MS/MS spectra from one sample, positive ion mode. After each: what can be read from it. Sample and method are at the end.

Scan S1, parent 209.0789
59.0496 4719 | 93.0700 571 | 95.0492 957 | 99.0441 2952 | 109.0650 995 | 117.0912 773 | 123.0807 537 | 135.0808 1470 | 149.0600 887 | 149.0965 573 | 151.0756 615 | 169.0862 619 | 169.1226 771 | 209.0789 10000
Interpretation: Low-mass fragments fit 123.0807 C8H11O+, 117.0912 C6H13O2+, 109.0650 C7H9O+, 99.0441 C5H7O2+, 95.0492 C6H7O+, 93.0700 C7H9+, 59.0496 C3H7O+. RT 134 s.

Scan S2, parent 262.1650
70.0655 1281 C4H8N+ (loss of C8H16O5) | 81.0701 958 C6H9+ (loss of C6H15NO5) | 86.0966 792 C5H12N+ (loss of C7H12O5) | 116.0709 10000 C5H10NO2+ (loss of C7H14O3) | 120.0810 8374 C8H10N+ (loss of C4H14O5) | 167.1069 999 C10H15O2+ (loss of C2H9NO3) | 179.1071 633 C11H15O2+ (loss of CH9NO3) | 191.1071 726 C12H15O2+ (loss of H9NO3) | 197.1176 880 C11H17O3+ (loss of CH7NO2) | 209.1176 1940 C12H17O3+ (loss of 2 H2O + NH3) | 227.0224 2355 | 227.1280 1150 C12H19O4+ (loss of H2O + NH3) | 229.0016 3733 | 245.1386 1420 C12H21O5+ (loss of NH3)
Interpretation: Tentative composition C12H24NO5+. Estimated probability 0.59. RT 134 s.

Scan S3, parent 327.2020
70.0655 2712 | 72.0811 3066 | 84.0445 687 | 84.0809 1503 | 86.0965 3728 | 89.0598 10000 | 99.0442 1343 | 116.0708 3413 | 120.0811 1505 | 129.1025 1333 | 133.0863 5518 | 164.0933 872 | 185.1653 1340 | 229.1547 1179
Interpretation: Low-mass fragments fit 164.0933 C7H10N5+, 133.0863 C6H13O3+, 129.1025 C6H13N2O+, 120.0811 C8H10N+, 116.0708 C5H10NO2+, 99.0442 C5H7O2+, 89.0598 C4H9O2+, 86.0965 C5H12N+, 84.0809 C5H10N+, 84.0445 C4H6NO+, 72.0811 C4H10N+, 70.0655 C4H8N+. Commonly read as 133.0863 (polyethylene glycol unit), 120.0811 (phenylalanine immonium), 89.0598 (polyethylene glycol unit), though other structures fit. RT 135 s.

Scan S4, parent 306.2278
70.0654 5518 C4H8N+ | 72.0811 3367 C4H10N+ | 84.0809 3508 C5H10N+ | 86.0965 10000 C5H12N+ | 95.0493 2114 C6H7O+ | 116.0708 3474 C5H10NO2+ (loss of C10H22O3) | 120.0809 2537 C8H10N+ (loss of C7H22O5) | 143.1069 1996 C8H15O2+ (loss of C7H17NO3) | 149.0963 2301 C10H13O+ (loss of C5H19NO4) | 153.0911 2815 C9H13O2+ (loss of C6H19NO3) | 160.0970 1957 C7H14NO3+ (loss of C8H18O2) | 207.1386 3779 C13H19O2+ (loss of C2H13NO3) | 225.1487 4043 C13H21O3+ (loss of C2H11NO2) | 246.1698 1888 C12H24NO4+ (loss of C3H8O)
Interpretation: Tentative composition C15H32NO5+. Estimated probability 0.77. RT 136 s.

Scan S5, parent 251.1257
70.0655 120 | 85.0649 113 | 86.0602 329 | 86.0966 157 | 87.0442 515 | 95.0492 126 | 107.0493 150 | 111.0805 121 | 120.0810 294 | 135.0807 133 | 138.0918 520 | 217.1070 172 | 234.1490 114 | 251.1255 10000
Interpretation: Low-mass fragments fit 120.0810 C8H10N+, 111.0805 C7H11O+, 95.0492 C6H7O+, 87.0442 C4H7O2+, 86.0966 C5H12N+, 86.0602 C4H8NO+, 85.0649 C5H9O+, 70.0655 C4H8N+. Commonly read as 120.0810 (phenylalanine immonium), 86.0966 (leucine or isoleucine immonium), 70.0655 (proline immonium), though other structures fit. RT 137 s.

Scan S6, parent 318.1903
72.0810 4243 | 84.0809 1700 | 86.0965 3948 | 95.0492 1777 C6H7O+ | 99.0441 3296 C5H7O2+ | 116.0707 1776 | 120.0810 1757 | 183.1019 2147 C10H15O3+ (loss of C5H13NO3) | 187.1074 1779 | 219.1336 1882 | 247.1327 2437 C15H19O3+ (loss of H9NO3) | 265.1434 10000 C15H21O4+ (loss of 2 H2O + NH3) | 266.1465 1644 | 283.1543 2003 C15H23O5+ (loss of H2O + NH3)
Interpretation: The ion is C15H28NO6+. This scan alone may not settle the call. Estimated probability 0.94. RT 137 s.

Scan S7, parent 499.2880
70.0655 3350 C4H8N+ | 72.0811 10000 C4H10N+ | 86.0965 3455 C5H12N+ | 101.0710 1919 C4H9N2O+ | 116.0708 4080 C5H10NO2+ | 129.1025 5332 C6H13N2O+ | 182.1292 3252 C9H16N3O+ | 183.1133 4409 C9H15N2O2+ | 200.1397 2842 C9H18N3O2+ | 211.1077 1860 C10H15N2O3+ | 228.1344 2939 C10H18N3O3+ | 267.1451 2371 | 285.1556 2261 C12H21N4O4+ | 339.2032 1852 C16H27N4O4+ (loss of C6H12N2O3)
Interpretation: C22H39N6O7+; most likely C22H38N6O7 as [M+H]+. No structure assigned. Likely class: Polypeptides. Estimated probability 0.84. RT 138 s.
Structure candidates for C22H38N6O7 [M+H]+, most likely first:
  CC(C)C(NC(=O)C(N)CCC(N)=O)C(=O)NCC(=O)NC(C(=O)N1CCCC1C(=O)O)C(C)C (in silico) (0.12)
  something else (0.88)

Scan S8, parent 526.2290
70.0655 1785 | 72.0812 1307 | 84.0809 1158 | 86.0965 2389 | 129.1024 1118 | 211.0757 10000 C14H11O2+ | 212.0791 1105 | 225.0914 1094 C15H13O2+ | 251.1064 1225 C17H15O2+ | 253.0861 3013 C16H13O3+ | 275.1066 1572 C19H15O2+ | 293.1170 2120 | 311.1278 5308 | 312.1313 1116
Interpretation: Tentative composition C25H36NO11+. Estimated probability 0.89. RT 138 s.

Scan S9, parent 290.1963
70.0655 4507 C4H8N+ | 72.0811 4661 C4H10N+ | 84.0809 3931 C5H10N+ | 86.0965 6875 C5H12N+ | 98.0966 10000 C6H12N+ (loss of C8H16O5) | 99.0441 5166 C5H7O2+ (loss of C9H21NO3) | 107.0857 3257 C8H11+ (loss of C6H17NO5) | 109.0650 2690 C7H9O+ (loss of C7H19NO4) | 120.0811 4683 C8H10N+ (loss of C6H18O5) | 127.0756 3242 C7H11O2+ (loss of C7H17NO3) | 129.1025 2878 | 209.1172 3235 C12H17O3+ (loss of C2H11NO2) | 237.1124 4172 | 290.1963 2800 precursor
Interpretation: Tentative composition C14H28NO5+. Estimated probability 0.57. RT 139 s.

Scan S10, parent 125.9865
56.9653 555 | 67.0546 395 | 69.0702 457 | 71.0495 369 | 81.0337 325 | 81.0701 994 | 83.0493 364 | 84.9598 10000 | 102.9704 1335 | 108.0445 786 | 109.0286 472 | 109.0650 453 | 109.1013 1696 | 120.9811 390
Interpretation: Probably not a sample metabolite as such: calcium adduct ion, CaC3H4NO2+. Estimated probability 0.79. RT 139 s.

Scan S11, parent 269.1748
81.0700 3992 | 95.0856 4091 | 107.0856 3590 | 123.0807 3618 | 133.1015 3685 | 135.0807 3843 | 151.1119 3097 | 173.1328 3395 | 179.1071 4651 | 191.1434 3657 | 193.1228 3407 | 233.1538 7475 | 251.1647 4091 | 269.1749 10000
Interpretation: Precursor loses H2O to 251.1647, 2 H2O to 233.1538. Low-mass fragments fit 151.1119 C10H15O+, 135.0807 C9H11O+, 133.1015 C10H13+, 123.0807 C8H11O+, 107.0856 C8H11+, 95.0856 C7H11+, 81.0700 C6H9+. RT 140 s.

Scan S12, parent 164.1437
95.0491 305 | 95.0855 296 C7H11+ (loss of C4H7N) | 105.0701 457 C8H9+ (loss of C3H9N) | 119.0857 903 C9H11+ (loss of C2H7N) | 120.0810 3523 C8H10N+ (loss of C3H8) | 123.0807 858 | 135.1045 6880 C9H13N+• | 136.0760 330 | 136.1078 671 | 136.1125 2356 C9H14N+ (loss of C2H4) | 137.0964 686 | 137.1158 299 | 147.0807 716 | 164.1436 10000 precursor
Interpretation: [M+H]+ of C11H17N; best candidate, uncertain: N,N-diethyl-3-methylaniline, CCN(CC)c1cccc(C)c1. Estimated probability 0.52. RT 140 s.
Structure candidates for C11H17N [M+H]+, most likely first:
  N,N-diethyl-3-methylaniline, CCN(CC)c1cccc(C)c1 (0.52)
  N,N-diethyl-4-methylaniline, CCN(CC)c1ccc(C)cc1 (0.04)
  something else (0.44)

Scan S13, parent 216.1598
81.0701 767 C6H9+ (loss of C5H13NO3) | 93.0700 812 C7H9+ (loss of C4H13NO3) | 95.0492 934 C6H7O+ (loss of C5H15NO2) | 99.0441 1420 C5H7O2+ (loss of C6H15NO) | 102.0551 10000 C4H8NO2+ (loss of C7H14O) | 111.0806 1466 C7H11O+ (loss of C4H11NO2) | 123.0807 1273 C8H11O+ (loss of C3H11NO2) | 135.0806 842 C9H11O+ (loss of C2H11NO2) | 139.0758 1445 C8H11O2+ (loss of C3H11NO) | 155.1068 1302 C9H15O2+ (loss of C2H7NO) | 165.0913 1350 | 181.0862 3542 | 183.1020 5146 | 199.0968 1245
Interpretation: C11H22NO3+; most likely C11H21NO3 as [M+H]+. No structure assigned. Estimated probability 0.75. RT 141 s.

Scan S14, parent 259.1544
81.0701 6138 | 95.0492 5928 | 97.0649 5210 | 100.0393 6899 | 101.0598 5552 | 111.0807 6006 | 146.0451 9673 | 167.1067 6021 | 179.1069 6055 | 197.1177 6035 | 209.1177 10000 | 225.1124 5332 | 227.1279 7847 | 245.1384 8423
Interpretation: Precursor loses CH4O to 227.1279. Low-mass fragments fit 111.0807 C7H11O+, 101.0598 C5H9O2+, 97.0649 C6H9O+, 95.0492 C6H7O+, 81.0701 C6H9+. RT 141 s.

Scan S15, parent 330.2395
70.0655 511 C4H8N+ | 72.0811 5674 C4H10N+ | 84.0809 551 C5H10N+ | 86.0966 10000 C5H12N+ | 87.0999 544 | 136.0761 856 C8H10NO+ (loss of C8H22N2O3) | 137.0793 457 | 173.1287 468 C8H17N2O2+ (loss of C8H15NO2) | 185.1653 8320 C10H21N2O+ (loss of C6H11NO3) | 186.1689 900 | 213.1601 3804 C11H21N2O2+ (loss of C5H11NO2) | 214.1637 515 | 217.1552 586 C10H21N2O3+ (loss of C6H11NO) | 231.1705 634 C11H23N2O3+ (loss of C5H9NO)
Interpretation: C16H32N3O4+; most likely C16H31N3O4 as [M+H]+. No structure assigned. Estimated probability 0.99. RT 142 s.
Structure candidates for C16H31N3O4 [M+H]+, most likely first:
  Leu-Val-Val, CC(C)CC(N)C(=O)NC(C(=O)NC(C(=O)O)C(C)C)C(C)C (0.11)
  Ile-Val-Val, CCC(C)C(N)C(=O)NC(C(=O)NC(C(=O)O)C(C)C)C(C)C (0.05)
  Val-Ile-Val, CCC(C)C(NC(=O)C(N)C(C)C)C(=O)NC(C(=O)O)C(C)C (0.05)
  Val-Leu-Val, CC(C)CC(NC(=O)C(N)C(C)C)C(=O)NC(C(=O)O)C(C)C (0.03)
  something else (0.76)

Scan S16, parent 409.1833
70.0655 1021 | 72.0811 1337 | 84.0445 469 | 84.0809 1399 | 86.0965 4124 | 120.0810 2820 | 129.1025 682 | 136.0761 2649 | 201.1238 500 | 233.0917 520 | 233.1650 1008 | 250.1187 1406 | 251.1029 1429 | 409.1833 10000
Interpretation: Low-mass fragments fit 136.0761 C8H10NO+, 129.1025 C6H13N2O+, 120.0810 C8H10N+, 86.0965 C5H12N+, 84.0809 C5H10N+, 84.0445 C4H6NO+, 72.0811 C4H10N+, 70.0655 C4H8N+. Commonly read as 136.0761 (tyrosine immonium), 120.0810 (phenylalanine immonium), 84.0809 (lysine or pipecolate immonium), though other structures fit. Tentative formulas, best first: C17H25N6O6+ (score 0.32, explains 100%). RT 143 s.

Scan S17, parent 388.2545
86.0966 398 | 87.0442 466 C4H7O2+ | 89.0598 10000 C4H9O2+ from *CCOCCO | 90.0631 441 | 95.0856 304 | 133.0863 5967 C6H13O3+ from *CCOCCOCCO | 134.0896 388 | 149.0964 263 | 177.1124 1445 C8H17O4+ from *CCOCCOCCOCCO | 207.1384 237 | 221.1386 230 | 283.1753 227 | 371.2278 1586 C16H35O9+ (loss of NH3) | 372.2313 318
Interpretation: [M+NH4]+ of C16H34O9, probably Octaethylene glycol, OCCOCCOCCOCCOCCOCCOCCOCCO. Likely class: Organooxygen compounds. Estimated probability 0.89. RT 143 s.
Structure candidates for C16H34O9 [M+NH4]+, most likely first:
  Octaethylene glycol, OCCOCCOCCOCCOCCOCCOCCOCCO (0.89)
  something else (0.11)

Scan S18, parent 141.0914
56.9427 1632 | 67.0546 1046 C5H7+ (loss of C3H6O2) | 72.9374 3096 | 79.0545 2556 C6H7+ (loss of C2H6O2) | 81.0701 5894 C6H9+ (loss of C2H4O2) | 90.9478 1766 | 95.0856 9248 C7H11+ (loss of CH2O2) | 97.0649 1270 C6H9O+ (loss of C2H4O) | 105.0701 1467 C8H9+ (loss of 2 H2O) | 113.9639 10000 | 120.0238 1425 | 123.0807 4104 C8H11O+ (loss of H2O) | 131.9746 2025 | 141.0914 1333 precursor
Interpretation: The ion is C8H13O2+. Estimated probability 1.00. RT 144 s.

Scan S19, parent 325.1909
70.0655 515 C4H8N+ | 72.0811 454 C4H10N+ | 81.0336 406 C5H5O+ | 81.0700 382 C6H9+ | 84.0809 734 C5H10N+ | 86.0965 958 C5H12N+ | 99.0441 384 C5H7O2+ | 120.0811 651 C8H10N+ | 160.0758 570 C10H10NO+ (loss of C10H15NO) | 191.0818 1578 C10H11N2O2+ (loss of C10H14) | 307.1300 493 | 307.1522 904 | 307.1801 676 C20H23N2O+ (loss of H2O) | 325.1914 10000 precursor
Interpretation: Tentative composition C20H25N2O2+. Estimated probability 0.86. RT 145 s.

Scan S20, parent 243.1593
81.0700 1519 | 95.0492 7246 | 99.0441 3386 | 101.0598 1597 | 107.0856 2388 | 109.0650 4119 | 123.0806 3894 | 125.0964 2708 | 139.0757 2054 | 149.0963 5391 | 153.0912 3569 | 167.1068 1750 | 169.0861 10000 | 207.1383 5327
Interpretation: Precursor loses 2 H2O to 207.1383. Low-mass fragments fit 139.0757 C8H11O2+, 125.0964 C8H13O+, 123.0806 C8H11O+, 109.0650 C7H9O+, 107.0856 C8H11+, 101.0598 C5H9O2+, 99.0441 C5H7O2+, 95.0492 C6H7O+, 81.0700 C6H9+. RT 145 s.

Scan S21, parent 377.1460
69.0338 1349 C4H5O+ | 70.0655 1318 C4H8N+ | 71.0494 948 C4H7O+ | 72.0811 1808 C4H10N+ | 84.0809 1118 C5H10N+ | 86.0966 3467 C5H12N+ | 99.0442 980 C5H7O2+ | 104.0530 897 | 110.0714 868 C5H8N3+ | 120.0810 1125 C8H10N+ | 186.1240 1351 C8H16N3O2+ (loss of C9H5NO4) | 243.0878 10000 C12H11N4O2+ from *n1c2nc(=O)[nH]c(=O)c-2nc2cc(C)c(C)cc21 | 244.0917 1494 | 377.1459 8584 precursor
Interpretation: [M+H]+ of C17H20N4O6, probably Riboflavin, Cc1cc2nc3c(=O)[nH]c(=O)nc-3n(CC(O)C(O)C(O)CO)c2cc1C. Likely class: Pteridines and derivatives. Estimated probability 0.84. RT 146 s.
Structure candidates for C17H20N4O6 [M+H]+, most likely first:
  Riboflavin, Cc1cc2nc3c(=O)[nH]c(=O)nc-3n(CC(O)C(O)C(O)CO)c2cc1C (0.84)
  something else (0.16)

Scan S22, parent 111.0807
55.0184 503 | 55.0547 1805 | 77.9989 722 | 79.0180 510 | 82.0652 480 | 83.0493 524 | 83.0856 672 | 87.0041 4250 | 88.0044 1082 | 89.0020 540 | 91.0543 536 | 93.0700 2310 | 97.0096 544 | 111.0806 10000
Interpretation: The ion is C7H11O+. This scan alone may not settle the call. RT 146 s.

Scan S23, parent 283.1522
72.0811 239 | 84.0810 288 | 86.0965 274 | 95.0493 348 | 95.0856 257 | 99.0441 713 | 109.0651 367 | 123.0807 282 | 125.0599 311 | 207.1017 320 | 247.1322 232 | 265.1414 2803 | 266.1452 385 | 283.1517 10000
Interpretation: Precursor loses H2O to 265.1414. Low-mass fragments fit 99.0441 C5H7O2+, 95.0856 C7H11+, 95.0493 C6H7O+, 86.0965 C5H12N+, 84.0810 C5H10N+, 72.0811 C4H10N+. RT 146 s.

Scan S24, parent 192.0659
91.0543 202 | 105.0700 143 | 131.0858 136 | 133.1015 1387 | 146.0603 10000 C9H8NO+ (loss of CH2O2) | 147.0636 1065 | 147.1171 125 | 174.0553 737 C10H8NO2+ (loss of H2O) | 175.1121 102 | 192.0659 145 precursor
Interpretation: [M+H]+ of C10H9NO3; best candidate, uncertain: 5-hydroxyindole-3-acetic acid, O=C(O)Cc1c[nH]c2ccc(O)cc12. Likely class: Indoles and derivatives. Estimated probability 0.56. RT 146 s.
Structure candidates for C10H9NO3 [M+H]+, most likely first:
  5-hydroxyindole-3-acetic acid, O=C(O)Cc1c[nH]c2ccc(O)cc12 (0.56)
  (2-oxo-2,3-dihydro-1H-indol-3-yl)acetic acid, O=C(O)CC1C(O)=Nc2ccccc21 (0.07)
  something else (0.37)

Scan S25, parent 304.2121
72.0811 2712 | 84.0808 2211 | 86.0965 3665 | 99.0441 4609 C5H7O2+ | 101.0599 5522 C5H9O2+ | 143.1071 2123 C8H15O2+ (loss of C7H15NO3) | 144.1385 2413 | 149.0964 4988 C10H13O+ (loss of C5H17NO4) | 207.1383 10000 C13H19O2+ (loss of C2H11NO3) | 223.1330 2732 C13H19O3+ (loss of C2H11NO2) | 225.1487 4819 C13H21O3+ (loss of C2H9NO2) | 241.1438 2145 C13H21O4+ (loss of C2H9NO) | 243.1594 2891 C13H23O4+ (loss of C2H7NO) | 269.1385 2673
Interpretation: Tentative composition C15H30NO5+. Estimated probability 0.85. RT 147 s.

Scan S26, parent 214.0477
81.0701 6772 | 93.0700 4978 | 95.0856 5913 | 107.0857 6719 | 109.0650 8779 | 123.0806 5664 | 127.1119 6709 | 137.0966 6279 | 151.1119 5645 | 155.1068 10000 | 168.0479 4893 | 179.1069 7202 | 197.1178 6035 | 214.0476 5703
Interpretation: The ion is C10H9NNaO3+. Another ion of the same compound would help confirm this. Some main peaks are unassigned, so the spectrum may be mixed. RT 147 s.

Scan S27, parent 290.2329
86.0965 4719 C5H12N+ | 99.0441 5073 C5H7O2+ (loss of C10H25NO2) | 111.0806 3015 C7H11O+ (loss of C8H21NO3) | 119.0858 2861 C9H11+ (loss of C6H21NO4) | 123.0806 3711 C8H11O+ (loss of C7H21NO3) | 125.0599 2654 C7H9O2+ (loss of C8H23NO2) | 127.0759 3120 C7H11O2+ (loss of C8H21NO2) | 133.1015 3228 C10H13+ (loss of C5H19NO4) | 169.0860 4270 | 173.1332 2957 C13H17+ (loss of C2H15NO4) | 191.1433 3396 C13H19O+ (loss of C2H13NO3) | 209.1540 10000 C13H21O2+ (loss of C2H11NO2) | 230.1754 4885 C12H24NO3+ (loss of C3H8O) | 255.1229 3003
Interpretation: Tentative composition C15H32NO4+. Estimated probability 0.59. RT 148 s.

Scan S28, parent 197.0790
81.0701 2175 C6H9+ (loss of C2H5NaO4) | 85.0285 2144 C4H5O2+ (loss of C4H9NaO2) | 93.0700 2102 C7H9+ (loss of CH5NaO4) | 95.0493 2291 C6H7O+ (loss of C2H7NaO3) | 95.0857 1317 C7H11+ (loss of CH3NaO4) | 107.0857 2345 | 109.0650 2372 C7H9O+ (loss of CH5NaO3) | 109.1013 1681 | 123.0807 1677 C8H11O+ (loss of H3NaO3) | 135.0807 2549 | 137.0601 1361 C8H9O2+ (loss of H5NaO2) | 153.0912 2783 | 155.0704 1597 C8H11O3+ (loss of H3NaO) | 197.0790 10000 precursor
Interpretation: Tentative composition C8H14NaO4+. This scan alone may not settle the call. Estimated probability 0.86. RT 150 s.

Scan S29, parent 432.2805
85.0286 609 C4H5O2+ | 86.0966 402 | 87.0442 592 C4H7O2+ | 89.0598 10000 C4H9O2+ from *CCOCCO | 90.0631 453 | 97.0285 240 | 127.0392 264 | 131.0706 201 | 133.0862 5977 C6H13O3+ from *CCOCCOCCO | 134.0895 439 | 145.0498 402 C6H9O4+ | 177.1124 1208 C8H17O4+ from *CCOCCOCCOCCO | 221.1385 219 | 415.2538 748 C18H39O10+ (loss of NH3)
Interpretation: [M+NH4]+ of C18H38O10, probably Nonaethylene glycol, OCCOCCOCCOCCOCCOCCOCCOCCOCCO. Likely class: Organooxygen compounds. Estimated probability 0.86. RT 150 s.
Structure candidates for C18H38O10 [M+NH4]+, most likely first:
  Nonaethylene glycol, OCCOCCOCCOCCOCCOCCOCCOCCOCCO (0.86)
  something else (0.14)

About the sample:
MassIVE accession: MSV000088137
